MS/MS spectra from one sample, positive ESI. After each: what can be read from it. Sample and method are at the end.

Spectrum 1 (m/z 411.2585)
83.060 72 C4H7N2+
96.082 81 C6H10N+
98.098 146 C6H12N+
110.072 140 C5H8N3+
112.110 135 C7H14N+
128.074 119
129.065 74 C5H9N2O2+
129.105 74
134.069 77 C7H8N3+
139.123 236 C8H15N2+
149.070 110 C8H9N2O+
153.102 999 C8H13N2O+
154.109 135
156.078 77 C6H10N3O2+
167.114 66 C4H15N4O3+
169.136 338
182.100 67
183.149 121 C10H19N2O+
187.101 82
195.112 97 C10H15N2O2+
197.127 135 C10H17N2O2+
199.115 94
211.141 91 C6H19N4O4+
213.128 77 C15H17O+
215.137 285 C10H19N2O3+
216.145 93
236.109 71
298.183 99 C19H24NO2+
Call: Best ion formula, uncertain: C20H35N4O5+. A better scan would help confirm this. Estimated probability 0.75. It comes off at 3.0 min.

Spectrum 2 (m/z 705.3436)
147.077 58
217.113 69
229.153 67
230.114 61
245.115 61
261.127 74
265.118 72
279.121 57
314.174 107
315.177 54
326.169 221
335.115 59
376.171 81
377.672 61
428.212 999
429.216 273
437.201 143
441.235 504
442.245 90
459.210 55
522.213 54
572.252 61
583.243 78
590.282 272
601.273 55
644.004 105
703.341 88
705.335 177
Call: Formula: undetermined. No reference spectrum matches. It comes off at 3.0 min.

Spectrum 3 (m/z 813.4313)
183.150 98 C10H19N2O+
211.144 210 C11H19N2O2+
217.118 347
228.171 53 C11H22N3O2+
230.112 55
241.118 47
244.128 162
268.164 55
286.139 111
294.183 165
312.192 926
313.195 140
318.166 365
319.170 48
383.193 115
387.190 65
440.251 55
496.274 143
498.255 79
510.289 51
528.303 999
529.305 242
569.328 64
579.314 69
597.323 547
598.325 134
599.324 53
813.436 185 C36H61N8O13+ precursor
Call: Likely formula C36H60N8O13 ([M+H]+, ion C36H61N8O13+). Estimated probability 0.81. It comes off at 3.0 min.

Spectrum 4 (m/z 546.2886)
116.070 96 C5H10NO2+
136.076 105 C8H10NO+
143.117 114 C7H15N2O+
171.114 64 C8H15N2O2+
183.149 82 C10H19N2O+
197.090 39
211.144 59 C11H19N2O2+
215.138 66 C10H19N2O3+
219.080 32
227.100 31
233.128 999 C13H17N2O2+
234.132 164
261.122 503 C14H17N2O3+
262.123 59
268.164 42
279.134 201 C14H19N2O4+
280.137 44
300.190 37
376.185 121
377.187 48
Call: [M+H]+ of C27H39N5O7; a weak lead is CC(N)C(=O)NC(C(=O)N1CCCC1C(=O)NC(Cc1ccc(O)cc1)C(=O)N1CCCC1C(=O)O)C(C)C or something close to it. Likely class: Polypeptides. A better scan would help confirm this. Estimated probability 0.55. It comes off at 3.0 min.
Ranked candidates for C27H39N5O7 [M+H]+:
  CC(N)C(=O)NC(C(=O)N1CCCC1C(=O)NC(Cc1ccc(O)cc1)C(=O)N1CCCC1C(=O)O)C(C)C, p=55%
  none of these, p=45%

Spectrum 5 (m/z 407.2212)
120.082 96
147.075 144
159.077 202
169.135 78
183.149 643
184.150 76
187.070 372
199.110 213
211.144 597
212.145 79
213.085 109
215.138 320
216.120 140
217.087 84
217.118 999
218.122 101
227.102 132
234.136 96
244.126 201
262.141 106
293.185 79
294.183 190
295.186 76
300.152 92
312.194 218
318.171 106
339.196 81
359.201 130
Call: Fragments with one fitting formula: 169.135 C9H17N2O+, 147.075 C5H11N2O3+. Tentative formulas, best first: C18H35N2O6S+ (score 0.12, explains 97%). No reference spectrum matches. It comes off at 3.0 min.

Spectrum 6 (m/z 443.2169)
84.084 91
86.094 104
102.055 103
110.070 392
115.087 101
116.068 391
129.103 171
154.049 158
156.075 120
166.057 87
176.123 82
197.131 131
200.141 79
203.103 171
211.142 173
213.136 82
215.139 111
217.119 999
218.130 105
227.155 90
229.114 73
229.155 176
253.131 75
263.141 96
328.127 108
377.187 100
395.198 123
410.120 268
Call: Fragments with one fitting formula: 115.087 C5H11N2O+, 102.055 C4H8NO2+, 86.094 C5H12N+. Formula: undetermined. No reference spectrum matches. It comes off at 3.0 min.

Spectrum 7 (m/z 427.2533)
83.057 46
86.094 68 C5H12N+
120.081 70 C8H10N+
127.087 238 C6H11N2O+
128.106 699 C7H14NO+
129.067 130 C5H9N2O2+
129.106 115
136.077 86 C8H10NO+
139.123 313 C8H15N2+
141.066 48 C6H9N2O2+
141.103 46 C7H13N2O+
155.082 269 C7H11N2O2+
156.090 50
157.135 159 C8H17N2O+
167.117 153 C9H15N2O+
169.097 192 C8H13N2O2+
169.138 68
185.127 349 C9H17N2O2+
186.131 83
195.113 206 C10H15N2O2+
197.093 45 C9H13N2O3+
213.123 319 C10H17N2O3+
215.138 999 C10H19N2O3+
216.140 107
255.136 46
269.168 48 C10H25N2O6+
272.159 104 C12H22N3O4+
284.129 87 C17H18NO3+
Call: Likely formula C20H34N4O6 ([M+H]+, ion C20H35N4O6+). Estimated probability 0.78. It comes off at 3.0 min.

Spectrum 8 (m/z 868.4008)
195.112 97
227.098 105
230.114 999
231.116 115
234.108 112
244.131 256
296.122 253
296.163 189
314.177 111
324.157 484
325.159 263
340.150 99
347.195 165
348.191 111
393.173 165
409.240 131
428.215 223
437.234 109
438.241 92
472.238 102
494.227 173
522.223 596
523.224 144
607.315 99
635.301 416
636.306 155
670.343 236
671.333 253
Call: Best ion formula, uncertain: C37H58N9O15+. A better scan would help confirm this. Estimated probability 0.77. It comes off at 3.0 min.

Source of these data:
MS platform: maXis
Time: 6 h
Setting: bioreactor
Treatment: Phenalanocholic acid
Study: Bile Acid Bioreactor Samples
Accession: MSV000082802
